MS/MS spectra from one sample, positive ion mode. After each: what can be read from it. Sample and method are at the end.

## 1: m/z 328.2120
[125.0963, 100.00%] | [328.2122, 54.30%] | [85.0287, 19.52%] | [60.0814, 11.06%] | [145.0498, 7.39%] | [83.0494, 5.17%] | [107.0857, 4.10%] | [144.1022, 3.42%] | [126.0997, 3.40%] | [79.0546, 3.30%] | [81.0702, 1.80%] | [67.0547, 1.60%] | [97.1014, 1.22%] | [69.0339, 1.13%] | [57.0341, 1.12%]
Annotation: Ion formula probably C17H30NO5+. RT = 177 s.
Peak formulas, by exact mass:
- 60.0814: C3H10N+
- 83.0494: C5H7O+
- 85.0287: C4H5O2+
- 107.0857: C8H11+
- 125.0963: C8H13O+
- 145.0498: C6H9O4+
- 328.2122: C17H30NO5+ (precursor)

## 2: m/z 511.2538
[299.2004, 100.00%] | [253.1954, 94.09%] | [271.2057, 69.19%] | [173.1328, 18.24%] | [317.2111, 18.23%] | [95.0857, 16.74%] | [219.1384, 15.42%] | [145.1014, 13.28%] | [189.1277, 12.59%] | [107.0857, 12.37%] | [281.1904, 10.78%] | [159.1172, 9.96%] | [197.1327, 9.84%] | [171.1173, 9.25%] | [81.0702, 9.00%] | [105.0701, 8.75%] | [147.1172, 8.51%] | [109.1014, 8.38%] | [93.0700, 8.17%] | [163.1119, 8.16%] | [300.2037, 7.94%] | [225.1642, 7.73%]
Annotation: C26H39O10+; most likely C26H38O10 as [M+H]+. No structure assigned. RT = 175 s.
Peak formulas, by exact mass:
- 81.0702: C6H9+
- 93.0700: C7H9+
- 95.0857: C7H11+
- 105.0701: C8H9+
- 107.0857: C8H11+
- 109.1014: C8H13+
- 145.1014: C11H13+
- 147.1172: C11H15+
- 159.1172: C12H15+
- 163.1119: C11H15O+
- 171.1173: C13H15+
- 173.1328: C13H17+
- 189.1277: C13H17O+
- 197.1327: C15H17+
- 219.1384: C14H19O2+
- 225.1642: C17H21+
- 253.1954: C19H25+
- 271.2057: C19H27O+
- 281.1904: C20H25O+
- 299.2004: C20H27O2+
- 317.2111: C20H29O3+

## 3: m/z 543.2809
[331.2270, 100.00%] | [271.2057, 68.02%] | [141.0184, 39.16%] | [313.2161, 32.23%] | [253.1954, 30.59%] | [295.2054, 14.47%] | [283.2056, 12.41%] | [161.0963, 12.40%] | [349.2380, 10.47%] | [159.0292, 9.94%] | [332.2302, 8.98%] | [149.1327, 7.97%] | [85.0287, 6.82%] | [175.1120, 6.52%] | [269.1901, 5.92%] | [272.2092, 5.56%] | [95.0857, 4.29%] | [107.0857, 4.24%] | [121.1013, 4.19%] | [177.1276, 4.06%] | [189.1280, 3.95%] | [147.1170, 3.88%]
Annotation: Tentatively Cortolone-3-glucuronide, CC12CC(OC3OC(C(=O)O)C(O)C(O)C3O)CCC1CCC1C2C(=O)CC2(C)C1CCC2(O)C(O)CO or a related isomer (C27H42O11, [M+H]+). RT = 185 s.
Peak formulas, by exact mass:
- 85.0287: C4H5O2+
- 95.0857: C7H11+
- 107.0857: C8H11+
- 121.1013: C9H13+
- 141.0184: C6H5O4+
- 149.1327: C11H17+
- 159.0292: C6H7O5+
- 161.0963: C11H13O+
- 175.1120: C12H15O+
- 177.1276: C12H17O+
- 253.1954: C19H25+
- 269.1901: C19H25O+
- 271.2057: C19H27O+
- 283.2056: C20H27O+
- 295.2054: C21H27O+
- 313.2161: C21H29O2+
- 331.2270: C21H31O3+
- 349.2380: C21H33O4+
Chance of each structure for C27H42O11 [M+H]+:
- 0.16 CC12CCC(OC3OC(C(=O)O)C(O)C(O)C3O)CC1CCC1C2C(=O)CC2(C)C1CCC2(O)C(O)CO
- 0.07 Cortolone-3-glucuronide, CC12CC(OC3OC(C(=O)O)C(O)C(O)C3O)CCC1CCC1C2C(=O)CC2(C)C1CCC2(O)C(O)CO
- 0.04 CC12CCC(O)CC1CCC1C2C(O)CC2(C)C1CCC2(O)C(=O)COC1OC(C(=O)O)C(O)C(O)C1O
- 0.73 other

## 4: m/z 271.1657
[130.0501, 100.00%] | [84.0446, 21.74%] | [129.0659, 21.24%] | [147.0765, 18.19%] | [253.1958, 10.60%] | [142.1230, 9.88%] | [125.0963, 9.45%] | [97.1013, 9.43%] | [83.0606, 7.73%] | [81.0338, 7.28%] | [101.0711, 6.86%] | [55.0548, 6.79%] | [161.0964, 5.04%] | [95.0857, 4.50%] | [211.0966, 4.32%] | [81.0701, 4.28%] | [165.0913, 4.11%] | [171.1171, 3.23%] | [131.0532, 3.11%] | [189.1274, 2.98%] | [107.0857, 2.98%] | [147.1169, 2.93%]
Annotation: C13H23N2O4+; most likely C13H22N2O4 as [M+H]+. No structure assigned. Class: Carboxylic acids and derivatives. RT = 177 s.
Peak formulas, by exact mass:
- 55.0548: C4H7+
- 81.0338: C5H5O+
- 81.0701: C6H9+
- 83.0606: C4H7N2+
- 84.0446: C4H6NO+
- 95.0857: C7H11+
- 97.1013: C7H13+
- 101.0711: C4H9N2O+
- 125.0963: C8H13O+
- 129.0659: C5H9N2O2+
- 130.0501: C5H8NO3+
- 142.1230: C8H16NO+
- 147.0765: C5H11N2O3+
- 161.0964: C11H13O+
- 165.0913: C10H13O2+
- 211.0966: C11H15O4+ (loss of C2H8N2)

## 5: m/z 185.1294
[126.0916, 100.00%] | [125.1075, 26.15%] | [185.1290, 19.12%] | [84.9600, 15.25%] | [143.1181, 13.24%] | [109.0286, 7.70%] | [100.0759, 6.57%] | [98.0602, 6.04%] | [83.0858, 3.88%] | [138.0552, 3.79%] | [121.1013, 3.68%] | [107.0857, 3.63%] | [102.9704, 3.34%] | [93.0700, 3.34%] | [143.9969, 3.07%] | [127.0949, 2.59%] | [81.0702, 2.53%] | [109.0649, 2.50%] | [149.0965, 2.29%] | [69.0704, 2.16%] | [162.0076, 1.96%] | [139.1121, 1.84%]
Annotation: C9H17N2O2+; most likely C9H16N2O2 as [M+H]+. No structure assigned. RT = 182 s.
Peak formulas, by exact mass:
- 98.0602: C5H8NO+ (loss of C4H9NO)
- 100.0759: C5H10NO+ (loss of C4H7NO)
- 125.1075: C7H13N2+ (loss of C2H4O2)
- 126.0916: C7H12NO+ (loss of C2H5NO)
- 143.1181: C7H15N2O+ (loss of C2H2O)
- 185.1290: C9H17N2O2+ (precursor)
Chance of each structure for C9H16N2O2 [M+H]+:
- 0.35 N-[3-(2-oxopyrrolidin-1-yl)propyl]acetamide, CC(=O)NCCCN1CCCC1=O
- 0.65 other

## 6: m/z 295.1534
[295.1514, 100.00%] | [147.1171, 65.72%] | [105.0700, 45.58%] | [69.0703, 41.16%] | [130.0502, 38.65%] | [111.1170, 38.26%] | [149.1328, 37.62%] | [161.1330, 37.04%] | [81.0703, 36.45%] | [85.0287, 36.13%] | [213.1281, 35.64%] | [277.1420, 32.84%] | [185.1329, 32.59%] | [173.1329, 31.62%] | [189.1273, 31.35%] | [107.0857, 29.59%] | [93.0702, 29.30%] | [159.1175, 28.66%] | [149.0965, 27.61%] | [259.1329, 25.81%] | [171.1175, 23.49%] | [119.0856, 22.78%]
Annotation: Ion formula probably C14H24NaO5+. Another ion of the same compound would help confirm this. RT = 175 s.
Peak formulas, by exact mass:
- 69.0703: C5H9+
- 81.0703: C6H9+
- 85.0287: C4H5O2+
- 93.0702: C7H9+
- 105.0700: C8H9+
- 107.0857: C8H11+
- 111.1170: C8H15+
- 119.0856: C9H11+
- 147.1171: C11H15+
- 149.0965: C10H13O+
- 149.1328: C11H17+
- 159.1175: C12H15+
- 161.1330: C12H17+
- 171.1175: C13H15+
- 173.1329: C13H17+
- 189.1273: C13H17O+
- 277.1420: C14H22NaO4+ (loss of H2O)
- 295.1514: C14H24NaO5+ (precursor)

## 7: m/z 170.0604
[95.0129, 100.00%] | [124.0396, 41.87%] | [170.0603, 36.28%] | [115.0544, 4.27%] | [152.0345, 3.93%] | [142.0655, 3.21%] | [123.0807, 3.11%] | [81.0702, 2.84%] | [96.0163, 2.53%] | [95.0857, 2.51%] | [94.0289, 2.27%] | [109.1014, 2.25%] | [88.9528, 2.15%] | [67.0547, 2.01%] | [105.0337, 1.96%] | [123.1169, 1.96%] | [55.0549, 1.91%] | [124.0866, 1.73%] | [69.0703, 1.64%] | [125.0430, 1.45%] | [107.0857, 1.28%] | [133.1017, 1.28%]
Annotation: Ion formula C11H8NO+; adduct and structure open. A better scan would help confirm this. Much of the strong signal is not assigned to this ion. RT = 183 s

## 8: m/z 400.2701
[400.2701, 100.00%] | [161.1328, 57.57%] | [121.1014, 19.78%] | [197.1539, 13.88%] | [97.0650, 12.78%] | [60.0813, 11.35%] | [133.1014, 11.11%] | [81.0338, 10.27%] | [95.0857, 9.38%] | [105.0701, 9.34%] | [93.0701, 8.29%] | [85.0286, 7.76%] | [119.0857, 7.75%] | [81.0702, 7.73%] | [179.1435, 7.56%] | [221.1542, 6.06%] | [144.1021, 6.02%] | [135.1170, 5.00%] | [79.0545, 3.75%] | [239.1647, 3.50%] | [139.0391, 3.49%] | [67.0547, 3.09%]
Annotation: Tentatively the lipid CAR 14:2;O2 (C21H37NO6, [M+H]+). RT = 188 s.
Peak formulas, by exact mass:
- 60.0813: C3H10N+
- 67.0547: C5H7+
- 79.0545: C6H7+
- 81.0338: C5H5O+
- 81.0702: C6H9+
- 85.0286: C4H5O2+
- 93.0701: C7H9+
- 95.0857: C7H11+
- 97.0650: C6H9O+
- 105.0701: C8H9+
- 119.0857: C9H11+
- 121.1014: C9H13+
- 133.1014: C10H13+
- 135.1170: C10H15+
- 139.0391: C7H7O3+
- 144.1021: C7H14NO2+
- 161.1328: C12H17+
- 179.1435: C12H19O+
- 197.1539: C12H21O2+
- 221.1542: C14H21O2+
- 239.1647: C14H23O3+
- 400.2701: C21H38NO6+ (precursor)

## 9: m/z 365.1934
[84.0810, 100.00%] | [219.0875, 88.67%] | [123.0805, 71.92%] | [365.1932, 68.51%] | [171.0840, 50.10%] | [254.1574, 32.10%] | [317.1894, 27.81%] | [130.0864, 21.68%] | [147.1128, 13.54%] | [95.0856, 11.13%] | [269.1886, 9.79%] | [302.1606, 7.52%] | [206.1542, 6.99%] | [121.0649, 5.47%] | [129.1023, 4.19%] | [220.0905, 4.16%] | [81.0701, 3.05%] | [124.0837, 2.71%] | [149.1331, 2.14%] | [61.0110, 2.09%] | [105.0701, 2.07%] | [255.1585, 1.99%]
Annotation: C16H33N2O3S2+; most likely C16H32N2O3S2 as [M+H]+. No structure assigned. Class: Carboxylic acids and derivatives. RT = 179 s.
Peak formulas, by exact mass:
- 84.0810: C5H10N+
- 95.0856: C7H11+
- 121.0649: C8H9O+
- 123.0805: C8H11O+
- 129.1023: C6H13N2O+
- 130.0864: C6H12NO2+
- 147.1128: C6H15N2O2+
- 171.0840: C9H15OS+
- 206.1542: C13H20NO+
- 219.0875: C10H19OS2+
- 254.1574: C14H24NOS+
- 302.1606: C15H28NOS2+ (loss of CH5NO2)
- 317.1894: C15H29N2O3S+ (loss of CH4S)
- 365.1932: C16H33N2O3S2+ (precursor)
Chance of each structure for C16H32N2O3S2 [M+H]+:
- 0.18 CSCCC(CCCCC(=O)NCCCCC(N)C(=O)O)SC (in silico)
- 0.82 other

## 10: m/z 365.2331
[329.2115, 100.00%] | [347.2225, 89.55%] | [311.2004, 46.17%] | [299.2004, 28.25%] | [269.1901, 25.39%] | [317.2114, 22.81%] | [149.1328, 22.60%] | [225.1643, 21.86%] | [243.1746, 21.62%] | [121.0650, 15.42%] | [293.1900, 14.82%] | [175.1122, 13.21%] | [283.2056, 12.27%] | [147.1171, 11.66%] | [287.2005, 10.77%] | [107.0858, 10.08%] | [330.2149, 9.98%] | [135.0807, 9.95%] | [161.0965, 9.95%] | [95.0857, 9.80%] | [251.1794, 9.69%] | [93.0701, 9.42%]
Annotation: Tentatively Tetrahydrocortisone, CC12CCC(O)CC1CCC1C2C(=O)CC2(C)C1CCC2(O)C(=O)CO or a related isomer (C21H32O5, [M+H]+). Class: Steroids and steroid derivatives. RT = 188 s.
Peak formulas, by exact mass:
- 93.0701: C7H9+
- 95.0857: C7H11+
- 107.0858: C8H11+
- 121.0650: C8H9O+
- 135.0807: C9H11O+
- 147.1171: C11H15+
- 149.1328: C11H17+
- 161.0965: C11H13O+
- 175.1122: C12H15O+
- 243.1746: C17H23O+
- 251.1794: C19H23+
- 269.1901: C19H25O+ (loss of C2H8O4)
- 283.2056: C20H27O+ (loss of CH6O4)
- 287.2005: C19H27O2+ (loss of C2H6O3)
- 293.1900: C21H25O+ (loss of H8O4)
- 299.2004: C20H27O2+ (loss of CH6O3)
- 311.2004: C21H27O2+ (loss of 3 H2O)
- 317.2114: C20H29O3+ (loss of CH4O2)
- 329.2115: C21H29O3+ (loss of 2 H2O)
- 347.2225: C21H31O4+ (loss of H2O)
Chance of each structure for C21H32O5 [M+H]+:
- 0.44 Tetrahydrocortisone, CC12CCC(O)CC1CCC1C2C(=O)CC2(C)C1CCC2(O)C(=O)CO
- 0.09 18-Hydroxy-11-dehydrotetrahydrocorticosterone, CC12CCC(O)CC1CCC1C2C(=O)CC2(CO)C(C(=O)CO)CCC12
- 0.04 CC12C=CC(=O)CC1CCC1C2CCC2(C)C1C(O)CC2(O)C(O)CO
- 0.04 CC12C(=CC(=O)CC1O)CCC1C2CCC2(C)C1CCC2(O)C(O)CO
- 0.39 other

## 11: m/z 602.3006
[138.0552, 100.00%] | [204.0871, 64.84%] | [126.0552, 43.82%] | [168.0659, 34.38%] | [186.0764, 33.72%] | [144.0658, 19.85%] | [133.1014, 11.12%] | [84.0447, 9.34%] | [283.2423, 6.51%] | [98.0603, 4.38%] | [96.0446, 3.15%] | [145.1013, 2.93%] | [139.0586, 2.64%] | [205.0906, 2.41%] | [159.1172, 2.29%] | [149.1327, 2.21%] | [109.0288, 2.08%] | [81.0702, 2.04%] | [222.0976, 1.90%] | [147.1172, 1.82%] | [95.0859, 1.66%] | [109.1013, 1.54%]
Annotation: Ion formula probably C29H48NO10S+. RT = 183 s.
Peak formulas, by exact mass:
- 84.0447: C4H6NO+
- 98.0603: C5H8NO+
- 126.0552: C6H8NO2+
- 133.1014: C10H13+
- 138.0552: C7H8NO2+
- 144.0658: C6H10NO3+
- 168.0659: C8H10NO3+
- 186.0764: C8H12NO4+
- 204.0871: C8H14NO5+
- 283.2423: C21H31+

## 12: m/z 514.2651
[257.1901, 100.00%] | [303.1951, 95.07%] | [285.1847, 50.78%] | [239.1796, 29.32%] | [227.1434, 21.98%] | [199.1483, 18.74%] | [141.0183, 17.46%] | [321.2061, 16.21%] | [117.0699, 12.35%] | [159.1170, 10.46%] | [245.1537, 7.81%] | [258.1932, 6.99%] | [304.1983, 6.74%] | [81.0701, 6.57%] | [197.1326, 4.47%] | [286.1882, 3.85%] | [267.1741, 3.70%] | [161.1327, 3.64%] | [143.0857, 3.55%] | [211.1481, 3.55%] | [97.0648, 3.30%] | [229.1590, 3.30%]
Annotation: Ion formula probably C25H40NO10+. Another ion of the same compound would help confirm this. RT = 181 s.
Peak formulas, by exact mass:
- 81.0701: C6H9+
- 117.0699: C9H9+
- 141.0183: C6H5O4+
- 159.1170: C12H15+
- 197.1326: C15H17+
- 199.1483: C15H19+
- 227.1434: C16H19O+
- 239.1796: C18H23+
- 245.1537: C16H21O2+
- 257.1901: C18H25O+
- 285.1847: C19H25O2+
- 303.1951: C19H27O3+
- 321.2061: C19H29O4+

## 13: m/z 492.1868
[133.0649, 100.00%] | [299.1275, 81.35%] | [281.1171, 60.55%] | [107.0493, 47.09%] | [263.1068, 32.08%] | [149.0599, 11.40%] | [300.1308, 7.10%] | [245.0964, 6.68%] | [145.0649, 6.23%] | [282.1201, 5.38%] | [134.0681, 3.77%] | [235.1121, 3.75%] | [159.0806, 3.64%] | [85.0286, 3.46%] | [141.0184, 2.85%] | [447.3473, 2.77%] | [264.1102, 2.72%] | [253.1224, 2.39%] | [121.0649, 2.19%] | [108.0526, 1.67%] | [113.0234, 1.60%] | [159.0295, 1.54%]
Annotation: Tentatively Enterolactone 3''-glucuronide, O=C1OCC(Cc2cccc(OC3OC(C(=O)O)C(O)C(O)C3O)c2)C1Cc1cccc(O)c1 or a related isomer (C24H26O10, [M+NH4]+). Class: Lignan glycosides. RT = 180 s.
Peak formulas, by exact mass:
- 107.0493: C7H7O+
- 133.0649: C9H9O+
- 145.0649: C10H9O+
- 149.0599: C9H9O2+
- 245.0964: C18H13O+
- 263.1068: C18H15O2+
- 281.1171: C18H17O3+
- 299.1275: C18H19O4+
Chance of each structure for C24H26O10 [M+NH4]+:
- 0.26 Enterolactone 3''-glucuronide, O=C1OCC(Cc2cccc(OC3OC(C(=O)O)C(O)C(O)C3O)c2)C1Cc1cccc(O)c1
- 0.24 Enterolactone 3'-glucuronide, O=C1OCC(Cc2cccc(O)c2)C1Cc1cccc(OC2OC(C(=O)O)C(O)C(O)C2O)c1
- 0.50 other

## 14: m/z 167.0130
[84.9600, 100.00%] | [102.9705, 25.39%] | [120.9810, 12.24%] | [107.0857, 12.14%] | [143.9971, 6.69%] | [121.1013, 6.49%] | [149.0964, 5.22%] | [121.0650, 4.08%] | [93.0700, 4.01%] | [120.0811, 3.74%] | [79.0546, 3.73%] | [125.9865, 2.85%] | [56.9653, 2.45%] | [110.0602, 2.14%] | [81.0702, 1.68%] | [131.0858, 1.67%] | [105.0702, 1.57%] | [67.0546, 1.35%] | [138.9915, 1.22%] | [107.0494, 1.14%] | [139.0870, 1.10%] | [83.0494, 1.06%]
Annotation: Reads as inorganic or metal-containing ion. RT = 183 s

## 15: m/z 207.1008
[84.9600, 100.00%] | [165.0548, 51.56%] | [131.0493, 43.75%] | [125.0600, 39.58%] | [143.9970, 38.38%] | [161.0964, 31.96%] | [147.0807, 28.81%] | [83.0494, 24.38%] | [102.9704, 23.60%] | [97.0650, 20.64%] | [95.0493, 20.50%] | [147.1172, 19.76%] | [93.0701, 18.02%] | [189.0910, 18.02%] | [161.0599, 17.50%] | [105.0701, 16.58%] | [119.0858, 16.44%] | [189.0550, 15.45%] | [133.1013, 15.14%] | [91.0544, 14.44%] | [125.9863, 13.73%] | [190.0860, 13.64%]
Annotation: Ion formula probably C12H15O3+. A better scan would help confirm this. RT = 178 s.
Peak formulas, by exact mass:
- 83.0494: C5H7O+
- 91.0544: C7H7+
- 93.0701: C7H9+
- 95.0493: C6H7O+
- 97.0650: C6H9O+
- 105.0701: C8H9+
- 119.0858: C9H11+ (loss of C3H4O3)
- 125.0600: C7H9O2+ (loss of C5H6O)
- 131.0493: C9H7O+ (loss of C3H8O2)
- 133.1013: C10H13+ (loss of C2H2O3)
- 147.0807: C10H11O+ (loss of C2H4O2)
- 161.0599: C10H9O2+ (loss of C2H6O)
- 161.0964: C11H13O+ (loss of CH2O2)
- 165.0548: C9H9O3+ (loss of C3H6)
- 189.0910: C12H13O2+ (loss of H2O)

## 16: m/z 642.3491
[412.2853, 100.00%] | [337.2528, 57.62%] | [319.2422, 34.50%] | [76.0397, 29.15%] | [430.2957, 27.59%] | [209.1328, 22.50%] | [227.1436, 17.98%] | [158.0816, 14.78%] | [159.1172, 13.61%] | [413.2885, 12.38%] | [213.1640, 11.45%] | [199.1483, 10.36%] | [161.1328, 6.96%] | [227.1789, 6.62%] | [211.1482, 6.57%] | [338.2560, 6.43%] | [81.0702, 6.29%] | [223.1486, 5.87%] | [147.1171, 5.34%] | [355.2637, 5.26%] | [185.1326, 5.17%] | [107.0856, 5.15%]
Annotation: Tentatively CC(CCC(=O)NCC(=O)O)C1CCC2C3C(O)CC4CC(OC5OC(C(=O)O)C(O)C(O)C5O)CCC4(C)C3CC(O)C12C or a related isomer (C32H51NO12, [M+H]+). Class: Steroids and steroid derivatives. RT = 178 s.
Peak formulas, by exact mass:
- 76.0397: C2H6NO2+
- 81.0702: C6H9+
- 107.0856: C8H11+
- 147.1171: C11H15+
- 158.0816: C7H12NO3+
- 159.1172: C12H15+
- 161.1328: C12H17+
- 185.1326: C14H17+
- 199.1483: C15H19+
- 209.1328: C16H17+
- 211.1482: C16H19+
- 213.1640: C16H21+
- 223.1486: C17H19+
- 227.1436: C16H19O+
- 227.1789: C17H23+
- 319.2422: C24H31+
- 337.2528: C24H33O+
- 355.2637: C24H35O2+
- 412.2853: C26H38NO3+
- 430.2957: C26H40NO4+
Chance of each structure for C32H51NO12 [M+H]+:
- 0.13 CC(CCC(=O)NCC(=O)O)C1CCC2C3C(O)CC4CC(OC5OC(C(=O)O)C(O)C(O)C5O)CCC4(C)C3CC(O)C12C
- 0.04 CC(CCC(=O)NCC(=O)O)C1CCC2C3CCC4CC(OC5OC(C(=O)O)C(O)C(O)C5O)CC(O)C4(C)C3CC(O)C12C
- 0.03 CC(CCC(=O)NCC(=O)O)C1CCC2C3C(O)CC4CC(O)CCC4(C)C3CC(OC3OC(C(=O)O)C(O)C(O)C3O)C12C (in silico)
- 0.80 other

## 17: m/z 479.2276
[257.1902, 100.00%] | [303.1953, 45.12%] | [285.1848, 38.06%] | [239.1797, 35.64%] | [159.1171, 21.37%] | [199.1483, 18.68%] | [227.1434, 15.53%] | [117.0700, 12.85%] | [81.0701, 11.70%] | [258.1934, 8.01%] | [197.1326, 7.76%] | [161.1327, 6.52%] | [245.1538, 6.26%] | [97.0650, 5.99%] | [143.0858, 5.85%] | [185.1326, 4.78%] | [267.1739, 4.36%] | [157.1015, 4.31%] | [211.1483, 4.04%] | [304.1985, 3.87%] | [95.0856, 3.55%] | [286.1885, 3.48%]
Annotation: Ion formula probably C25H35O9+. RT = 181 s.
Peak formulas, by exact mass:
- 81.0701: C6H9+
- 97.0650: C6H9O+
- 117.0700: C9H9+
- 143.0858: C11H11+
- 157.1015: C12H13+
- 159.1171: C12H15+
- 161.1327: C12H17+
- 185.1326: C14H17+
- 197.1326: C15H17+
- 199.1483: C15H19+
- 211.1483: C16H19+
- 227.1434: C16H19O+
- 239.1797: C18H23+
- 245.1538: C16H21O2+
- 257.1902: C18H25O+
- 267.1739: C19H23O+
- 285.1848: C19H25O2+
- 303.1953: C19H27O3+

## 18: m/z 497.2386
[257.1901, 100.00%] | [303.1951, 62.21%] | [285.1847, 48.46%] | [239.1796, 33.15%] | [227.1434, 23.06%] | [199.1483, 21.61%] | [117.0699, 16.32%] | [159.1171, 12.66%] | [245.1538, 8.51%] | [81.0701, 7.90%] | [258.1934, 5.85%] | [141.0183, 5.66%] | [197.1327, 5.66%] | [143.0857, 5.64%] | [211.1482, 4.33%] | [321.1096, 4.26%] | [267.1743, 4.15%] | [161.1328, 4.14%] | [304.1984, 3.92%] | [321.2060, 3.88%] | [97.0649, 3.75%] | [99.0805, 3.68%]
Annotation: C25H37O10+; most likely C25H36O10 as [M+H]+. No structure assigned. RT = 181 s.
Peak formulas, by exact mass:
- 81.0701: C6H9+
- 117.0699: C9H9+
- 141.0183: C6H5O4+
- 143.0857: C11H11+
- 159.1171: C12H15+
- 161.1328: C12H17+
- 197.1327: C15H17+
- 199.1483: C15H19+
- 211.1482: C16H19+
- 227.1434: C16H19O+
- 239.1796: C18H23+
- 245.1538: C16H21O2+
- 257.1901: C18H25O+
- 267.1743: C19H23O+
- 285.1847: C19H25O2+
- 303.1951: C19H27O3+

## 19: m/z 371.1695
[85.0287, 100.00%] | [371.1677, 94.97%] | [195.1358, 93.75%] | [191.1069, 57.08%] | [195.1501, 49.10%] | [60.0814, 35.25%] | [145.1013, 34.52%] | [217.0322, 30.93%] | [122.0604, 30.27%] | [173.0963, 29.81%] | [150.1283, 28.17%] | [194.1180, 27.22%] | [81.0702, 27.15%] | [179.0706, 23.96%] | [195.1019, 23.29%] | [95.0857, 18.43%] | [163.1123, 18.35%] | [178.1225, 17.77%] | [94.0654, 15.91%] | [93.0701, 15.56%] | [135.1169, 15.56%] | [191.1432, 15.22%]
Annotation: Ion formula probably C16H28NaO8+. A better scan would help confirm this. RT = 176 s.
Peak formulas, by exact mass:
- 81.0702: C6H9+
- 85.0287: C4H5O2+
- 93.0701: C7H9+
- 95.0857: C7H11+
- 135.1169: C10H15+
- 145.1013: C11H13+
- 163.1123: C11H15O+
- 173.0963: C12H13O+
- 179.0706: C10H11O3+
- 191.1069: C12H15O2+
- 191.1432: C13H19O+
- 195.1019: C11H15O3+
- 195.1358: C10H20NaO2+
- 217.0322: C6H10NaO7+
- 371.1677: C16H28NaO8+ (precursor)

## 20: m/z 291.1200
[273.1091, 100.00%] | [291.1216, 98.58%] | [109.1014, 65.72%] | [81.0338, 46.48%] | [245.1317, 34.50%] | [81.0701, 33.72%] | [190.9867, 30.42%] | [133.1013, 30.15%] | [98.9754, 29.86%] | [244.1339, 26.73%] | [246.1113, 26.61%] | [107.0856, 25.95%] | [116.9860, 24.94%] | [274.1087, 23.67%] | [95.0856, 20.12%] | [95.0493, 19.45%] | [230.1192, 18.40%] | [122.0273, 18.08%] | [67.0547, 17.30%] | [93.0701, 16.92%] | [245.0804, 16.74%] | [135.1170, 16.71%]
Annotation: Ion formula probably C14H20NaO5+. RT = 179 s.
Peak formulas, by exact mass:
- 67.0547: C5H7+
- 81.0338: C5H5O+
- 81.0701: C6H9+
- 93.0701: C7H9+
- 95.0493: C6H7O+
- 95.0856: C7H11+
- 107.0856: C8H11+
- 109.1014: C8H13+
- 133.1013: C10H13+
- 135.1170: C10H15+
- 273.1091: C14H18NaO4+ (loss of H2O)
- 291.1216: C14H20NaO5+ (precursor)
Chance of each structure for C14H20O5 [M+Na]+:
- 0.10 CC1CCC2CC(=O)OC3OC4(C)CCC1C23OO4
- 0.06 CC1CCC2C(=O)COC3OC4(C)CCC1C32OO4
- 0.84 other

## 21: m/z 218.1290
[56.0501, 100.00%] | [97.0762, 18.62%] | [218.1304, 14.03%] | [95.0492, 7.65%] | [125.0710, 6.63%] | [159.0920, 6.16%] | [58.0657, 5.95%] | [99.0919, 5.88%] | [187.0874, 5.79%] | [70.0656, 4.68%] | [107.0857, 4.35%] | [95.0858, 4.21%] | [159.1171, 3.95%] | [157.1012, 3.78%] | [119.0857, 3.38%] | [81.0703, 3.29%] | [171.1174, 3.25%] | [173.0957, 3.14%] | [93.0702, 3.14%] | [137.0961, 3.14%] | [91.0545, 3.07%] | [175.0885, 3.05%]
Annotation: Likely Noramidopyrine, CNc1c(C)n(C)n(-c2ccccc2)c1=O (C12H15N3O, [M+H]+). Class: Azoles. RT = 179 s.
Peak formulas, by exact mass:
- 56.0501: C3H6N+
- 58.0657: C3H8N+
- 70.0656: C4H8N+
- 95.0492: C6H7O+
- 95.0858: C7H11+
- 97.0762: C5H9N2+
- 99.0919: C5H11N2+
- 107.0857: C8H11+
- 125.0710: C6H9N2O+ (loss of C6H7N)
- 159.0920: C10H11N2+ (loss of C2H5NO)
- 187.0874: C11H11N2O+ (loss of CH5N)
- 218.1304: C12H16N3O+ (precursor)
Chance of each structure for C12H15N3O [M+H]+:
- 0.75 Noramidopyrine, CNc1c(C)n(C)n(-c2ccccc2)c1=O
- 0.25 other

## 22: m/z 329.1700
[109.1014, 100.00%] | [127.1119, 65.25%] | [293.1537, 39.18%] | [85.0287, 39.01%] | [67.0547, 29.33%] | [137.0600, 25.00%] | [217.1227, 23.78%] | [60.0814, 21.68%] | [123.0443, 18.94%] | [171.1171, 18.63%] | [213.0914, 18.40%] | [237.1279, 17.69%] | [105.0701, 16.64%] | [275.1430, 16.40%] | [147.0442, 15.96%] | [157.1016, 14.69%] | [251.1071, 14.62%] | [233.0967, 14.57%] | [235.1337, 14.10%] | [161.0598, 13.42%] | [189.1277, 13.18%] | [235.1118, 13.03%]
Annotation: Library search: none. No formula scored well. Small ions: 171.1171 C13H15+, 157.1016 C12H13+, 109.1014 C8H13+, 105.0701 C8H9+, 85.0287 C4H5O2+, 67.0547 C5H7+, 60.0814 C3H10N+. RT = 187 s

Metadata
Species: Homo sapiens
MS platform: Q Exactive
This injection: clinical group: healthy; extract: methanol; material: urine; method: C18 positive ESI, Q Exactive
Study: Amerindians UrbanizationGradient
